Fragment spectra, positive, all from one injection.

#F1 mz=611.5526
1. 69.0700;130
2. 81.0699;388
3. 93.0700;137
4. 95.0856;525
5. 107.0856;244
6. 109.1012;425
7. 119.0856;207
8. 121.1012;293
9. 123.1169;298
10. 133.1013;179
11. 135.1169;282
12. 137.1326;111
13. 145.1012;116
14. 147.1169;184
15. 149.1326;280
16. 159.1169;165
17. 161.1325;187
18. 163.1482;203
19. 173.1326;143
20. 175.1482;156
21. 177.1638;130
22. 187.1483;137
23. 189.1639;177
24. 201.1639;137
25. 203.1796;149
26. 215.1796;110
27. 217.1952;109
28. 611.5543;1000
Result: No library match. Tentative formulas, best first: C40H71N2O2+, score 0.28; C38H76O3P+, score 0.09. Fragments with one fitting formula: 173.1326 C13H17+, 163.1482 C12H19+, 161.1325 C12H17+, 159.1169 C12H15+, 149.1326 C11H17+, 145.1012 C11H13+, 137.1326 C10H17+, 119.0856 C9H11+, 109.1012 C8H13+, 107.0856 C8H11+, 95.0856 C7H11+, 93.0700 C7H9+, 81.0699 C6H9+, 69.0700 C5H9+. Observed at 6.0 min.

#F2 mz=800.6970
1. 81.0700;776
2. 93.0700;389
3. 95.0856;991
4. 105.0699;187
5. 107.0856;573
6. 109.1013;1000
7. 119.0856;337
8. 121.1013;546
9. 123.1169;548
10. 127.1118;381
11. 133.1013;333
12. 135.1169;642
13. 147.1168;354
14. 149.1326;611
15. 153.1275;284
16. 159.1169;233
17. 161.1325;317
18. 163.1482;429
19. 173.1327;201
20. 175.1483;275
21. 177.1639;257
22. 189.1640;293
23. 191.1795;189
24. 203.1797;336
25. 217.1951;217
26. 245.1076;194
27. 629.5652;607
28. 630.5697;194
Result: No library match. Formula: undetermined. Fragments with one fitting formula: 173.1327 C13H17+, 163.1482 C12H19+, 161.1325 C12H17+, 159.1169 C12H15+, 153.1275 C10H17O+, 149.1326 C11H17+, 127.1118 C8H15O+, 119.0856 C9H11+, 109.1013 C8H13+, 107.0856 C8H11+, 105.0699 C8H9+, 95.0856 C7H11+, 93.0700 C7H9+, 81.0700 C6H9+. Observed at 6.0 min.

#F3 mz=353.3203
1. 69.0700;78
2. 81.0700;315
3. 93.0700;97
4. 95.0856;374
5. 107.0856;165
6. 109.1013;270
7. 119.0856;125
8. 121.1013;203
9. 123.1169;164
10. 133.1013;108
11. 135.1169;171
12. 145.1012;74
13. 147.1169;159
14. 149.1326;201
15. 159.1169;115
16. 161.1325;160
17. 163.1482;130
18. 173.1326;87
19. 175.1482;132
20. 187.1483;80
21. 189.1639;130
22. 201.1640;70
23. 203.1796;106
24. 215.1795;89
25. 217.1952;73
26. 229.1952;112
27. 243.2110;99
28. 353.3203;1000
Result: Best ion formula, uncertain: C26H41+. Observed at 6.0 min.
Peak formulas, by exact mass: m/z 69.0700 C5H9+; m/z 81.0700 C6H9+; m/z 93.0700 C7H9+; m/z 95.0856 C7H11+; m/z 107.0856 C8H11+; m/z 109.1013 C8H13+; m/z 119.0856 C9H11+; m/z 145.1012 C11H13+; m/z 149.1326 C11H17+; m/z 159.1169 C12H15+ (C14H26 lost); m/z 161.1325 C12H17+ (C14H24 lost); m/z 163.1482 C12H19+ (C14H22 lost); m/z 173.1326 C13H17+ (C13H24 lost); m/z 175.1482 C13H19+ (C13H22 lost); m/z 187.1483 C14H19+ (C12H22 lost); m/z 189.1639 C14H21+ (C12H20 lost); m/z 201.1640 C15H21+ (C11H20 lost); m/z 203.1796 C15H23+ (C11H18 lost); m/z 215.1795 C16H23+ (C10H18 lost); m/z 217.1952 C16H25+ (C10H16 lost); m/z 229.1952 C17H25+ (C9H16 lost); m/z 243.2110 C18H27+ (C8H14 lost); m/z 353.3203 precursor

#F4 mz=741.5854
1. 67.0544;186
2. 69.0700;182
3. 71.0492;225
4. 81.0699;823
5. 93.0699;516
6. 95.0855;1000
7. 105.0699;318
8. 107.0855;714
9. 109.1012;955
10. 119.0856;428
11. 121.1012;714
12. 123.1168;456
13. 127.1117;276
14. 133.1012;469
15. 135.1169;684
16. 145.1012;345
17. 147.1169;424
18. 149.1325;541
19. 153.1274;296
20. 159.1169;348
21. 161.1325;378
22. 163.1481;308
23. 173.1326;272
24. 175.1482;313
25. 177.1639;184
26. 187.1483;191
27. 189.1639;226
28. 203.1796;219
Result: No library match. Tentative formulas, best first: C43H81O9+, score 0.32. Fragments with one fitting formula: 173.1326 C13H17+, 163.1481 C12H19+, 161.1325 C12H17+, 159.1169 C12H15+, 153.1274 C10H17O+, 149.1325 C11H17+, 145.1012 C11H13+, 127.1117 C8H15O+, 119.0856 C9H11+, 109.1012 C8H13+, 107.0855 C8H11+, 105.0699 C8H9+, 95.0855 C7H11+, 93.0699 C7H9+, 81.0699 C6H9+, 71.0492 C4H7O+, 69.0700 C5H9+, 67.0544 C5H7+. Observed at 6.2 min.

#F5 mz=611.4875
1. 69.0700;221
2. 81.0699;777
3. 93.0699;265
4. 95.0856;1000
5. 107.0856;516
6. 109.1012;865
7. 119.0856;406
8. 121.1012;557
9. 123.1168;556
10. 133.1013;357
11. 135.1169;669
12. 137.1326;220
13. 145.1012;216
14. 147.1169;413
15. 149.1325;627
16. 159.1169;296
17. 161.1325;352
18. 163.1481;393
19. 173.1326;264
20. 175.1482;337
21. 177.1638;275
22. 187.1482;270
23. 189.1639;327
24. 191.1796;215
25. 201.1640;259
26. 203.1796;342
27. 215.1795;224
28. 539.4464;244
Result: Best ion formula, uncertain: C36H67O7+. Another ion of the same compound would help confirm this. Observed at 6.0 min.
Peak formulas, by exact mass: m/z 69.0700 C5H9+; m/z 81.0699 C6H9+; m/z 93.0699 C7H9+; m/z 95.0856 C7H11+; m/z 107.0856 C8H11+; m/z 109.1012 C8H13+; m/z 119.0856 C9H11+; m/z 137.1326 C10H17+; m/z 145.1012 C11H13+; m/z 149.1325 C11H17+; m/z 159.1169 C12H15+; m/z 161.1325 C12H17+; m/z 163.1481 C12H19+; m/z 173.1326 C13H17+; m/z 175.1482 C13H19+; m/z 177.1638 C13H21+; m/z 187.1482 C14H19+; m/z 189.1639 C14H21+; m/z 191.1796 C14H23+; m/z 201.1640 C15H21+; m/z 203.1796 C15H23+; m/z 215.1795 C16H23+; m/z 539.4464 C36H59O3+ (H8O4 lost)

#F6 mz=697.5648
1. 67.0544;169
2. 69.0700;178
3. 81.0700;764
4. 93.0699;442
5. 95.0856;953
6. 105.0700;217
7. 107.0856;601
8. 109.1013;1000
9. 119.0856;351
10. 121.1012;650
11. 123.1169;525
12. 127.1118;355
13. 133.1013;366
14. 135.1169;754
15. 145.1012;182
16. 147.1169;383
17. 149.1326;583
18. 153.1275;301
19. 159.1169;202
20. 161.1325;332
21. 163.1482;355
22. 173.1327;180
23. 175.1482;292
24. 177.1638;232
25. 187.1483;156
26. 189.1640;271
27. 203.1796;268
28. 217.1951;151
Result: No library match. Tentative formulas, best first: C40H78N2O5P+, score 0.22. Fragments with one fitting formula: 173.1327 C13H17+, 163.1482 C12H19+, 161.1325 C12H17+, 159.1169 C12H15+, 153.1275 C10H17O+, 149.1326 C11H17+, 145.1012 C11H13+, 127.1118 C8H15O+, 119.0856 C9H11+, 109.1013 C8H13+, 107.0856 C8H11+, 105.0700 C8H9+, 95.0856 C7H11+, 93.0699 C7H9+, 81.0700 C6H9+, 69.0700 C5H9+, 67.0544 C5H7+. Observed at 6.1 min.

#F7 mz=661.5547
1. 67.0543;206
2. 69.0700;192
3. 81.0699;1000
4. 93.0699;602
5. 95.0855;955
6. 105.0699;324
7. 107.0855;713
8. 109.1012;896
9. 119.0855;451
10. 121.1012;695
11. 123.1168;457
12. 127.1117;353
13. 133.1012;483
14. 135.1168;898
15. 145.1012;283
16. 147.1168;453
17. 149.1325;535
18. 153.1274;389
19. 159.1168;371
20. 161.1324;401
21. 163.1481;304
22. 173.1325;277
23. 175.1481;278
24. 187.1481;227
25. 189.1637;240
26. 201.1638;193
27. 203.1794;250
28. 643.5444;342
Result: Best ion formula, uncertain: C45H73O3+. Another ion of the same compound would help confirm this. Observed at 6.2 min.
Peak formulas, by exact mass: m/z 67.0543 C5H7+; m/z 69.0700 C5H9+; m/z 81.0699 C6H9+; m/z 93.0699 C7H9+; m/z 95.0855 C7H11+; m/z 105.0699 C8H9+; m/z 107.0855 C8H11+; m/z 109.1012 C8H13+; m/z 119.0855 C9H11+; m/z 127.1117 C8H15O+; m/z 145.1012 C11H13+; m/z 149.1325 C11H17+; m/z 153.1274 C10H17O+; m/z 159.1168 C12H15+; m/z 161.1324 C12H17+; m/z 163.1481 C12H19+; m/z 173.1325 C13H17+; m/z 175.1481 C13H19+; m/z 187.1481 C14H19+; m/z 189.1637 C14H21+; m/z 201.1638 C15H21+; m/z 203.1794 C15H23+; m/z 643.5444 C45H71O2+ (H2O lost)

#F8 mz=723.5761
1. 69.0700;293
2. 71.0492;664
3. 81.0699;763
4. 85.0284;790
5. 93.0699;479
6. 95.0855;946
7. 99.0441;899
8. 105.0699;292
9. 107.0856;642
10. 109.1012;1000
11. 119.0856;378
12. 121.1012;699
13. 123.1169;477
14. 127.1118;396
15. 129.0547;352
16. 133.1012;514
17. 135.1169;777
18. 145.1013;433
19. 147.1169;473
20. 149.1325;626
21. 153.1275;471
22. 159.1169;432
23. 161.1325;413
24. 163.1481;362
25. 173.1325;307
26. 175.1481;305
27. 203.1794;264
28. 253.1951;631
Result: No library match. Formula: undetermined. Fragments with one fitting formula: 173.1325 C13H17+, 163.1481 C12H19+, 161.1325 C12H17+, 159.1169 C12H15+, 153.1275 C10H17O+, 149.1325 C11H17+, 145.1013 C11H13+, 129.0547 C6H9O3+, 127.1118 C8H15O+, 119.0856 C9H11+, 109.1012 C8H13+, 107.0856 C8H11+, 105.0699 C8H9+, 99.0441 C5H7O2+, 95.0855 C7H11+, 93.0699 C7H9+, 85.0284 C4H5O2+, 81.0699 C6H9+, 71.0492 C4H7O+, 69.0700 C5H9+. Observed at 6.2 min.

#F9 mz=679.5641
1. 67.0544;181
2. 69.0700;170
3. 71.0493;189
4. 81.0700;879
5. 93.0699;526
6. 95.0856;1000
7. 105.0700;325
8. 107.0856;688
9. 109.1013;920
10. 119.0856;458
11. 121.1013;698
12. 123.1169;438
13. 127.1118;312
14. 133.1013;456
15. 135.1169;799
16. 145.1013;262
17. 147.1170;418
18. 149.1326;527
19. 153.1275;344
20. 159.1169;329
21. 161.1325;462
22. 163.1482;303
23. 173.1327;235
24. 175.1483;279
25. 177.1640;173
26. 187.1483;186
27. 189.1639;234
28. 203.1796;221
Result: C45H75O4+; most likely C45H76O5 as [M+H-H2O]+. No structure assigned. Observed at 6.1 min.
Peak formulas, by exact mass: m/z 67.0544 C5H7+; m/z 69.0700 C5H9+; m/z 71.0493 C4H7O+; m/z 81.0700 C6H9+; m/z 93.0699 C7H9+; m/z 95.0856 C7H11+; m/z 105.0700 C8H9+; m/z 107.0856 C8H11+; m/z 109.1013 C8H13+; m/z 119.0856 C9H11+; m/z 127.1118 C8H15O+; m/z 145.1013 C11H13+; m/z 149.1326 C11H17+; m/z 153.1275 C10H17O+; m/z 159.1169 C12H15+; m/z 161.1325 C12H17+; m/z 163.1482 C12H19+; m/z 173.1327 C13H17+; m/z 175.1483 C13H19+; m/z 177.1640 C13H21+; m/z 187.1483 C14H19+; m/z 189.1639 C14H21+; m/z 203.1796 C15H23+

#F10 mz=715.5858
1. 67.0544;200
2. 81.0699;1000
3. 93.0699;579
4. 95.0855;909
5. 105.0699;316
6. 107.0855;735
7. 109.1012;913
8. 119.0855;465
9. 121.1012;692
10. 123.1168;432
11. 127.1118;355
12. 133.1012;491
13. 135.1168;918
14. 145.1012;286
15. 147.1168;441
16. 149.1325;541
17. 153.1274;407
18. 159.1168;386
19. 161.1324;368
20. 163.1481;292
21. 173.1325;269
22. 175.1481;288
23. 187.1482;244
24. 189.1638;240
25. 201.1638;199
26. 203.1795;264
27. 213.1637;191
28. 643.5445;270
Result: Best ion formula, uncertain: C40H79N2O8+. Another ion of the same compound would help confirm this. Observed at 6.2 min.
Peak formulas, by exact mass: m/z 67.0544 C5H7+; m/z 81.0699 C6H9+; m/z 93.0699 C7H9+; m/z 95.0855 C7H11+; m/z 105.0699 C8H9+; m/z 107.0855 C8H11+; m/z 109.1012 C8H13+; m/z 119.0855 C9H11+; m/z 127.1118 C8H15O+; m/z 145.1012 C11H13+; m/z 149.1325 C11H17+; m/z 153.1274 C10H17O+; m/z 159.1168 C12H15+; m/z 161.1324 C12H17+; m/z 163.1481 C12H19+; m/z 173.1325 C13H17+; m/z 175.1481 C13H19+; m/z 187.1482 C14H19+; m/z 189.1638 C14H21+; m/z 201.1638 C15H21+; m/z 203.1795 C15H23+; m/z 213.1637 C16H21+

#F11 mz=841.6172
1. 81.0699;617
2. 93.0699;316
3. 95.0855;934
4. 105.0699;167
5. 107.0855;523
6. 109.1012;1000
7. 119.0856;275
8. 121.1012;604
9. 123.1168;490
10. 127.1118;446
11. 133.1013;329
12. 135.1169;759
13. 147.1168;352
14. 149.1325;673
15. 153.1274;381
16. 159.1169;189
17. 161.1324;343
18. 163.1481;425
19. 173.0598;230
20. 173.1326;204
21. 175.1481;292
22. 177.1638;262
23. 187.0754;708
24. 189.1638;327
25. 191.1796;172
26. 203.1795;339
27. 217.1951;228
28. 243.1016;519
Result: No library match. Formula: undetermined. Fragments with one fitting formula: 173.1326 C13H17+, 163.1481 C12H19+, 161.1324 C12H17+, 159.1169 C12H15+, 153.1274 C10H17O+, 149.1325 C11H17+, 127.1118 C8H15O+, 119.0856 C9H11+, 109.1012 C8H13+, 107.0855 C8H11+, 105.0699 C8H9+, 95.0855 C7H11+, 93.0699 C7H9+, 81.0699 C6H9+. Observed at 6.0 min.

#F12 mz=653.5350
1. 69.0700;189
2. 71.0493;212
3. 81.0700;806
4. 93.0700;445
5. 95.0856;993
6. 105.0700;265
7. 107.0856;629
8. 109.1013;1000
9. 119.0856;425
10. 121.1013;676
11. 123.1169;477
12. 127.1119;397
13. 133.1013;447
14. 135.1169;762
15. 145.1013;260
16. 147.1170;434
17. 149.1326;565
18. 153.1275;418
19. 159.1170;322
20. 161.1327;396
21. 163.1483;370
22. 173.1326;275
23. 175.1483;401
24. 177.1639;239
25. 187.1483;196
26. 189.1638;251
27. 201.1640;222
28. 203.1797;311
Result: Best ion formula, uncertain: C39H73O7+. Observed at 6.2 min.
Peak formulas, by exact mass: m/z 69.0700 C5H9+; m/z 71.0493 C4H7O+; m/z 81.0700 C6H9+; m/z 93.0700 C7H9+; m/z 95.0856 C7H11+; m/z 105.0700 C8H9+; m/z 107.0856 C8H11+; m/z 109.1013 C8H13+; m/z 119.0856 C9H11+; m/z 127.1119 C8H15O+; m/z 145.1013 C11H13+; m/z 149.1326 C11H17+; m/z 153.1275 C10H17O+; m/z 159.1170 C12H15+; m/z 161.1327 C12H17+; m/z 163.1483 C12H19+; m/z 173.1326 C13H17+; m/z 175.1483 C13H19+; m/z 177.1639 C13H21+; m/z 187.1483 C14H19+; m/z 189.1638 C14H21+; m/z 201.1640 C15H21+; m/z 203.1797 C15H23+

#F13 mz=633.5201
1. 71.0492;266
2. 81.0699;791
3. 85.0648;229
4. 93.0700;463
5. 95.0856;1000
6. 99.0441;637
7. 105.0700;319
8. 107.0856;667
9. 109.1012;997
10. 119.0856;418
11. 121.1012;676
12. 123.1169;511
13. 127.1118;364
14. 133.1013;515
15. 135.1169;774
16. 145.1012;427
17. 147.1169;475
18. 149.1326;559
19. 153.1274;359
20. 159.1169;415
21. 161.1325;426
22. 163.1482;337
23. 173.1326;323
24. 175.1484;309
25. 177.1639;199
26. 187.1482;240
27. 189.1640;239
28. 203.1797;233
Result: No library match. Tentative formulas, best first: C36H74O6P+, score 0.11. Fragments with one fitting formula: 173.1326 C13H17+, 163.1482 C12H19+, 161.1325 C12H17+, 159.1169 C12H15+, 153.1274 C10H17O+, 149.1326 C11H17+, 145.1012 C11H13+, 127.1118 C8H15O+, 119.0856 C9H11+, 109.1012 C8H13+, 107.0856 C8H11+, 105.0700 C8H9+, 99.0441 C5H7O2+, 95.0856 C7H11+, 93.0700 C7H9+, 85.0648 C5H9O+, 81.0699 C6H9+, 71.0492 C4H7O+. Observed at 6.2 min.

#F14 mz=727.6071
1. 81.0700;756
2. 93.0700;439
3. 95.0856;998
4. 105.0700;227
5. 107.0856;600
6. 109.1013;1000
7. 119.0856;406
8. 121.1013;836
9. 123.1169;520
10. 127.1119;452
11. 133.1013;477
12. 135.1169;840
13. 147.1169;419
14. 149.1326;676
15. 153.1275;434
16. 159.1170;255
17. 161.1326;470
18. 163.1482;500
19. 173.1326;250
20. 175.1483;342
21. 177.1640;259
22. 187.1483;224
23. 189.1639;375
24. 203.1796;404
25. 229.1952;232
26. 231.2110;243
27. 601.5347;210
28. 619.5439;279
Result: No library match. Tentative formulas, best first: C43H83O8+, score 0.59. The first would be C43H82O8 as [M+H]+. Assuming C43H83O8+: main product ions: 231.2110 C17H27+, 229.1952 C17H25+, 203.1796 C15H23+, 189.1639 C14H21+, 187.1483 C14H19+, 177.1640 C13H21+, 175.1483 C13H19+, 173.1326 C13H17+, 163.1482 C12H19+, 161.1326 C12H17+, 159.1170 C12H15+, 153.1275 C10H17O+, 149.1326 C11H17+, 127.1119 C8H15O+, 119.0856 C9H11+, 109.1013 C8H13+, 107.0856 C8H11+, 105.0700 C8H9+, 95.0856 C7H11+, 93.0700 C7H9+, 81.0700 C6H9+. Observed at 6.1 min.

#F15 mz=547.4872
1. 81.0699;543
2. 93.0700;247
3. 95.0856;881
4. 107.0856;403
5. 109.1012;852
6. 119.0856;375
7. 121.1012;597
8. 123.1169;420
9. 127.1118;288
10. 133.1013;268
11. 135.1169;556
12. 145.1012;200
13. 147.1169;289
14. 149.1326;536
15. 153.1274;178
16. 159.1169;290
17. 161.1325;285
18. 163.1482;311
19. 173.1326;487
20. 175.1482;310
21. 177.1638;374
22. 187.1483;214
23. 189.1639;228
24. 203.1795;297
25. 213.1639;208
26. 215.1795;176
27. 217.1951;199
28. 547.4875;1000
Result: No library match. Tentative formulas, best first: C39H63O+, score 0.87; C31H67N2O3S+, score 0.10. Assuming C39H63O+: main product ions: 217.1951 C16H25+, 215.1795 C16H23+, 213.1639 C16H21+, 203.1795 C15H23+, 189.1639 C14H21+, 187.1483 C14H19+, 177.1638 C13H21+, 175.1482 C13H19+, 173.1326 C13H17+, 163.1482 C12H19+, 161.1325 C12H17+, 159.1169 C12H15+, 153.1274 C10H17O+, 149.1326 C11H17+, 145.1012 C11H13+, 127.1118 C8H15O+, 119.0856 C9H11+, 109.1012 C8H13+, 107.0856 C8H11+, 95.0856 C7H11+, 93.0700 C7H9+, 81.0699 C6H9+. Observed at 6.0 min.

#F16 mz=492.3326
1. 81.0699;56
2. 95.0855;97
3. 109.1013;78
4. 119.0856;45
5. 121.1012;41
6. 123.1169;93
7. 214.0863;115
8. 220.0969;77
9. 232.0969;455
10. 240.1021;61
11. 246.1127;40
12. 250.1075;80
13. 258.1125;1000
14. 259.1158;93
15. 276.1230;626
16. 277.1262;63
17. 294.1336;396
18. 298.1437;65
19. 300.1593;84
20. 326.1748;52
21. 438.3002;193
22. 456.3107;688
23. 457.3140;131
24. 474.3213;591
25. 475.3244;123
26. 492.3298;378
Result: Tentatively Mortieridinone, CCC(C)CC(C)C=C(C)C1OC(c2c(O)c(C3(O)CCC(O)CC3O)cn(C)c2=O)CCC1C (C28H45NO6, [M+H]+). Likely class: Prenol lipids. Observed at 6.1 min.
Possible structures for C28H45NO6 [M+H]+ (probability): 0.69 Mortieridinone, CCC(C)CC(C)C=C(C)C1OC(c2c(O)c(C3(O)CCC(O)CC3O)cn(C)c2=O)CCC1C; 0.31 not listed
Peak formulas, by exact mass: m/z 81.0699 C6H9+; m/z 95.0855 C7H11+; m/z 109.1013 C8H13+; m/z 119.0856 C9H11+; m/z 214.0863 C13H12NO2+; m/z 220.0969 C12H14NO3+; m/z 232.0969 C13H14NO3+; m/z 240.1021 C15H14NO2+; m/z 246.1127 C14H16NO3+; m/z 250.1075 C13H16NO4+; m/z 258.1125 C15H16NO3+; m/z 276.1230 C15H18NO4+; m/z 294.1336 C15H20NO5+ (C13H26O lost); m/z 438.3002 C28H40NO3+ (3 H2O lost); m/z 456.3107 C28H42NO4+ (2 H2O lost); m/z 474.3213 C28H44NO5+ (H2O lost); m/z 492.3298 precursor

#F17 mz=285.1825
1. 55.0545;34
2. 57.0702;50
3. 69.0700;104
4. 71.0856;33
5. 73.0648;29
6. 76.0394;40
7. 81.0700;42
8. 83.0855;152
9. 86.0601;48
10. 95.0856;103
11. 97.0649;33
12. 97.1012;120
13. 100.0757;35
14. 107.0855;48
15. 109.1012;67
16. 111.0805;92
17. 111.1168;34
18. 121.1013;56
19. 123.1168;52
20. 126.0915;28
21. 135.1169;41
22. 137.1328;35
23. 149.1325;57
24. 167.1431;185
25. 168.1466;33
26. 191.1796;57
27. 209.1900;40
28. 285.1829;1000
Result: C17H26NaO2+; most likely C17H26O2 as [M+Na]+. No structure assigned. Another ion of the same compound would help confirm this. Observed at 6.1 min.
Peak formulas, by exact mass: m/z 55.0545 C4H7+; m/z 57.0702 C4H9+; m/z 69.0700 C5H9+; m/z 71.0856 C5H11+; m/z 73.0648 C4H9O+; m/z 81.0700 C6H9+; m/z 83.0855 C6H11+; m/z 95.0856 C7H11+ (C10H15NaO2 lost); m/z 97.0649 C6H9O+ (C11H17NaO lost); m/z 97.1012 C7H13+ (C10H13NaO2 lost); m/z 107.0855 C8H11+ (C9H15NaO2 lost); m/z 109.1012 C8H13+ (C9H13NaO2 lost); m/z 111.0805 C7H11O+ (C10H15NaO lost); m/z 111.1168 C8H15+ (C9H11NaO2 lost); m/z 137.1328 C10H17+ (C7H9NaO2 lost); m/z 149.1325 C11H17+ (C6H9NaO2 lost); m/z 167.1431 C11H19O+ (C6H7NaO lost); m/z 191.1796 C14H23+ (C3H3NaO2 lost); m/z 209.1900 C14H25O+ (C3HNaO lost); m/z 285.1829 precursor

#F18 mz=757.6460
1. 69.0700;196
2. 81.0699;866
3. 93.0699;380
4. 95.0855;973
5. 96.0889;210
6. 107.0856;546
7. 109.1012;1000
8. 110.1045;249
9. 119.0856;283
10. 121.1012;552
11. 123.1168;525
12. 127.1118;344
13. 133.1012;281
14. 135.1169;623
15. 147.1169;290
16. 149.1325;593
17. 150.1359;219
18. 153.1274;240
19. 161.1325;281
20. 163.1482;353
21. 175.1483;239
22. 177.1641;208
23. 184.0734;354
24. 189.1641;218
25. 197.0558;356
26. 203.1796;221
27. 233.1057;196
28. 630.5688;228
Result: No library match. Tentative formulas, best first: C47H85N2O5+, score 0.60. Assuming C47H85N2O5+: fragments: 203.1796 C15H23+, 197.0558 C8H9N2O4+, 189.1641 C14H21+, 177.1641 C13H21+, 175.1483 C13H19+, 163.1482 C12H19+, 161.1325 C12H17+, 153.1274 C10H17O+, 149.1325 C11H17+, 127.1118 C8H15O+, 119.0856 C9H11+, 109.1012 C8H13+, 107.0856 C8H11+, 95.0855 C7H11+, 93.0699 C7H9+, 81.0699 C6H9+, 69.0700 C5H9+. Observed at 6.2 min.

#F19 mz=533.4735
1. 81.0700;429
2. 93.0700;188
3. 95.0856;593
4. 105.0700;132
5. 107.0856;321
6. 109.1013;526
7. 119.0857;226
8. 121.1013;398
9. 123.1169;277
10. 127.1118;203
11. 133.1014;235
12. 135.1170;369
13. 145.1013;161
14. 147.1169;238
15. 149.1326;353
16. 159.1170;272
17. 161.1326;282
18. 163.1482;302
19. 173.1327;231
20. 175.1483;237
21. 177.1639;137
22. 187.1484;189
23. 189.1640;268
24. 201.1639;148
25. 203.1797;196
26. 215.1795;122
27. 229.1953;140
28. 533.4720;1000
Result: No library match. Tentative formulas, best first: C38H61O+, score 0.75. Assuming C38H61O+: main product ions: 229.1953 C17H25+, 215.1795 C16H23+, 203.1797 C15H23+, 201.1639 C15H21+, 189.1640 C14H21+, 187.1484 C14H19+, 177.1639 C13H21+, 175.1483 C13H19+, 173.1327 C13H17+, 163.1482 C12H19+, 161.1326 C12H17+, 159.1170 C12H15+, 149.1326 C11H17+, 145.1013 C11H13+, 127.1118 C8H15O+, 119.0857 C9H11+, 109.1013 C8H13+, 107.0856 C8H11+, 105.0700 C8H9+, 95.0856 C7H11+, 93.0700 C7H9+, 81.0700 C6H9+. Observed at 6.0 min.

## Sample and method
Organism or sample type: Alternaria
Mass spectrometer: Q Exactive
Study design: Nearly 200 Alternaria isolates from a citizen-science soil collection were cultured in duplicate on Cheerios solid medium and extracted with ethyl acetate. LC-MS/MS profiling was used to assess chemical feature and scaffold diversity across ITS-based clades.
Material: fungal culture extract
Time: 3 weeks
Method: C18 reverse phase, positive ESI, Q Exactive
Extract: ethyl acetate
Project: Chemical and Genetic Fungal Diversity
